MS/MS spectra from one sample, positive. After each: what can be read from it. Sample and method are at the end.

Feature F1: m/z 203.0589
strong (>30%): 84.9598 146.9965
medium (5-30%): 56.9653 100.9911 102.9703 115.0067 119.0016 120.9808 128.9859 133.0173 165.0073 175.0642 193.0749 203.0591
Probably not a sample metabolite as such: calcium adduct ion, CaC7H15O4+. Elutes at 52 s.

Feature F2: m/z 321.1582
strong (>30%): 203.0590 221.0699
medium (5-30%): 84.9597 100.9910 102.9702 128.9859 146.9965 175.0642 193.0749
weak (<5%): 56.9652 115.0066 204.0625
Probably not a sample metabolite as such: calcium adduct ion, CaC13H29O6+. Elutes at 52 s.

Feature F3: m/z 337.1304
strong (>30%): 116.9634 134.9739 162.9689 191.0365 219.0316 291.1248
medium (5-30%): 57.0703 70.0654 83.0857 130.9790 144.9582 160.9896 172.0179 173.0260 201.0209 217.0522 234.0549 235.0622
Probably not a sample metabolite as such: iron adduct ion, FeC13H29O6+. Elutes at 53 s.

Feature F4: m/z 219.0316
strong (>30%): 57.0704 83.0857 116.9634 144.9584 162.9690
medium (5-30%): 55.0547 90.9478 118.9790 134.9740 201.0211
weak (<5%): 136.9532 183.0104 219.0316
Probably not a sample metabolite as such: iron adduct ion, FeC7H15O4+. Elutes at 53 s.

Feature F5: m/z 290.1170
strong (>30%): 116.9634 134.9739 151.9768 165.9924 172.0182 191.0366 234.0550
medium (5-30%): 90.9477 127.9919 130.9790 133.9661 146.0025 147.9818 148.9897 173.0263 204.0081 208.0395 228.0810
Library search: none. Candidate ion formulas, none certain: C11H20N3O4S+ (score 0.51, explains 96%). Top candidate: [M+H]+ of C11H19N3O4S. Assuming C11H20N3O4S+: main product ions: 234.0550 C7H12N3O4S+, 228.0810 C9H14N3O2S+, 208.0395 C5H10N3O4S+, 204.0081 C5H6N3O4S+, 191.0366 C7H11O4S+, 173.0263 C7H9O3S+, 172.0182 C5H6N3O2S+, 148.9897 C4H5O4S+, 146.0025 C3H4N3O2S+, 134.9739 C3H3O4S+, 130.9790 C4H3O3S+, 127.9919 C3H2N3OS+, 116.9634 C3HO3S+. Mass differences fit C4H8 to 234.0550. Elutes at 53 s.

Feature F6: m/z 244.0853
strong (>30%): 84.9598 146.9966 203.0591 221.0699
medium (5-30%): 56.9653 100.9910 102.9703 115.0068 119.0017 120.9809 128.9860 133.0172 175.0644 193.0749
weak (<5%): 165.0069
Probably not a sample metabolite as such: calcium adduct ion, CaC9H18NO4+. Elutes at 53 s.

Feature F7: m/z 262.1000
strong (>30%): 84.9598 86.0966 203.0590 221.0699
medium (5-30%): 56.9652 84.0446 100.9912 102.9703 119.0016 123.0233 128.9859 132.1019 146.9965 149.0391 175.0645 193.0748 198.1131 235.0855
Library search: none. Formula: undetermined. Fragments with one fitting formula: 84.0446 C4H6NO+. Possible markers: 84.0446 (glutamate or glutamine fragment). Elutes at 53 s.

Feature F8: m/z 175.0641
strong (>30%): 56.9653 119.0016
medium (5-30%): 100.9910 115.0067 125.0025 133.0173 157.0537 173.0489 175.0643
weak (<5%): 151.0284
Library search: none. Formula: undetermined. Mass differences fit C3H6 to 133.0173, C4H8 to 119.0016. Elutes at 54 s.

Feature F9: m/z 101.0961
strong (>30%): 57.0704 [C4H9+ (C2H4O lost)]
medium (5-30%): 55.0547 [C4H7+ (C2H6O lost)] 56.9653 59.0496 [C3H7O+ (C3H6 lost)] 79.0181 88.0233
Ion C6H13O+, likely [M+H]+ of C6H12O; structure open. Elutes at 54 s.

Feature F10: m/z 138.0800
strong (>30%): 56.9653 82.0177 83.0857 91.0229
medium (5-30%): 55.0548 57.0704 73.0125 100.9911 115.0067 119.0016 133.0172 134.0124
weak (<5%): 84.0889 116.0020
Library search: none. Formula: undetermined. Mass differences fit C4H8 to 82.0177. Fragments with one fitting formula: 57.0704 C4H9+. Elutes at 55 s.

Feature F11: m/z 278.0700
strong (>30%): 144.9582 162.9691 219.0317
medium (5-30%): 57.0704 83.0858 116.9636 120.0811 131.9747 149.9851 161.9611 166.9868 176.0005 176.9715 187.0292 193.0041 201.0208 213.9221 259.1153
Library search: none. Formula: undetermined. Fragments with one fitting formula: 120.0811 C8H10N+, 83.0858 C6H11+, 57.0704 C4H9+. Elutes at 55 s.

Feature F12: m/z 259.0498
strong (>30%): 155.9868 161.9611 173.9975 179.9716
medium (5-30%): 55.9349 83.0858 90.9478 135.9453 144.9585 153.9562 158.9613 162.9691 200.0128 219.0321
Reads as inorganic or metal-containing ion. Elutes at 57 s.

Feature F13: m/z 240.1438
strong (>30%): 73.0287 [C3H5O2+] 76.0396 89.0598 [C4H9O2+] 165.0547 195.1227 [C8H19O5+ (CH3NO lost)]
medium (5-30%): 96.9581 103.0388 [C4H7O3+] 108.0445 133.0860 [C6H13O3+] 157.9931
weak (<5%): 54.0077 75.9886
The ion is C9H22NO6+. A better scan would help confirm this. Elutes at 59 s.

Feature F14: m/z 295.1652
strong (>30%): 86.0965 [C5H12N+]
medium (5-30%): 120.0810 [C8H10N+] 165.0544 [C9H9O3+] 166.0863 [C9H12NO2+] 231.1122 [C13H15N2O2+ (C2H8O2 lost)]
Tentatively H-Leu-Tyr-OH, CC(C)CC(N)C(=O)NC(Cc1ccc(O)cc1)C(=O)O or a related isomer (C15H22N2O4, [M+H]+). Likely class: Carboxylic acids and derivatives. Elutes at 61 s.
Chance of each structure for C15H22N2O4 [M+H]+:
  H-Leu-Tyr-OH, CC(C)CC(N)C(=O)NC(Cc1ccc(O)cc1)C(=O)O 0.55
  Ile-Tyr, CCC(C)C(N)C(=O)NC(Cc1ccc(O)cc1)C(=O)O 0.11
  not listed 0.34

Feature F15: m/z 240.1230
strong (>30%): 76.0760 [C3H10NO+] 165.0546 [C9H9O3+ (C3H9NO lost)] 240.1227 [C12H18NO4+ precursor]
medium (5-30%): 58.0656 [C3H8N+] 76.0396 [C2H6NO2+] 89.0595 [C4H9O2+] 103.0755 [C5H11O2+] 108.0442 [C6H6NO+] 120.0808 [C8H10N+] 126.0549 [C6H8NO2+] 130.0986 152.1732 194.9446
weak (<5%): 59.0498 [C3H7O+]
Tentative composition C12H18NO4+. This spectrum alone may not be enough to confirm it. Elutes at 67 s.

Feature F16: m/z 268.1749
strong (>30%): 101.0598 [C5H9O2+]
medium (5-30%): 145.0859 [C7H13O3+]
[M+NH4]+ of C11H22O6; best candidate, uncertain: 2-[2-[2-(2-hydroxyethoxy)ethoxy]ethoxy]ethyl propanoate, CCC(=O)OCCOCCOCCOCCO. Elutes at 69 s.
Chance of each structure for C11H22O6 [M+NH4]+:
  2-[2-[2-(2-hydroxyethoxy)ethoxy]ethoxy]ethyl propanoate, CCC(=O)OCCOCCOCCOCCO 0.66
  not listed 0.34

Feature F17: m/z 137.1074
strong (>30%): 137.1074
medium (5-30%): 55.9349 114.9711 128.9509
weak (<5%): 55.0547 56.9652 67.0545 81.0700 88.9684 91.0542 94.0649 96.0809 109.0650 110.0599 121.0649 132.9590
Tentative composition C8H13N2+. This spectrum alone may not be enough to confirm it. Elutes at 72 s.

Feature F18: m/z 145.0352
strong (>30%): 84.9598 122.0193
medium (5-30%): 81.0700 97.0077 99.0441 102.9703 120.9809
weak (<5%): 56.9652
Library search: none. Formula: undetermined. Fragments with one fitting formula: 99.0441 C5H7O2+. Elutes at 74 s.

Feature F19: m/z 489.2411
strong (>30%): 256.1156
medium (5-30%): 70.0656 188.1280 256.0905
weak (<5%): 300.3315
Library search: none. Candidate ion formulas, none certain: C26H37N2O5S+ (score 0.17, explains 66%). Fragments with one fitting formula: 70.0656 C4H8N+. Possible markers: 70.0656 (proline immonium). Elutes at 76 s.

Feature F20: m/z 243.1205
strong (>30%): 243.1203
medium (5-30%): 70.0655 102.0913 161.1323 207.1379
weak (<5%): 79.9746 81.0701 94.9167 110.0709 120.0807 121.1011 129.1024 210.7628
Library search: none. Formula: undetermined. Fragments with one fitting formula: 120.0807 C8H10N+, 110.0709 C5H8N3+, 102.0913 C5H12NO+, 81.0701 C6H9+, 70.0655 C4H8N+. Possible markers: 120.0807 (phenylalanine immonium), 110.0709 (histidine immonium), 70.0655 (proline immonium). Elutes at 78 s.

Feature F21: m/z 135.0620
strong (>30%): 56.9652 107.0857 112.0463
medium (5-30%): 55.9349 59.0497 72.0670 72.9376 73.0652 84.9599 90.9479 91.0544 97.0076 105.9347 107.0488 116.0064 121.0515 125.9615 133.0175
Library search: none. Formula: undetermined. Elutes at 83 s.

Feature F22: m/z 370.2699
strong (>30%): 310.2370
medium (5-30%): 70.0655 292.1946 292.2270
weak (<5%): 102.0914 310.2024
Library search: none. Candidate ion formulas, none certain: C19H36N3O4+ (score 0.63, explains 74%). Top candidate: [M+H]+ of C19H35N3O4. Assuming C19H36N3O4+: peaks explained: 310.2370 C18H32NO3+, 310.2024 C17H28NO4+, 292.2270 C18H30NO2+, 102.0914 C5H12NO+, 70.0655 C4H8N+. Elutes at 90 s.

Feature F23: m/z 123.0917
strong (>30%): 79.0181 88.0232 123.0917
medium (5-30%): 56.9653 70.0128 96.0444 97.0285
Tentative composition C7H11N2+. This spectrum alone may not be enough to confirm it. Some main peaks are unassigned, so the spectrum may be mixed. Elutes at 94 s.

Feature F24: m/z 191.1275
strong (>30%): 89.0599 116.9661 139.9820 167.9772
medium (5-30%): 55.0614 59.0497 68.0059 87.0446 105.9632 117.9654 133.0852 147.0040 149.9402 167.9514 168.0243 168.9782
Tentative composition C9H19O4+. This spectrum alone may not be enough to confirm it. Some main peaks are unassigned, so the spectrum may be mixed. Elutes at 99 s.

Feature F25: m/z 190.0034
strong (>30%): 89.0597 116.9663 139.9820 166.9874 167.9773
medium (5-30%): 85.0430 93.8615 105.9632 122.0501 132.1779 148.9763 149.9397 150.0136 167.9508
Reads as inorganic or metal-containing ion. Elutes at 104 s.

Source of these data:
Organism or sample type: Homo sapiens
MS platform: Q Exactive
Preparation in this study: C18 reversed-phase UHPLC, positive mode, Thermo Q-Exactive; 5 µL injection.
Sample metadata: method: C18 reversed-phase, positive mode, Q Exactive; time: 10:00
Dataset: SEED - - part 1 Jan 2018
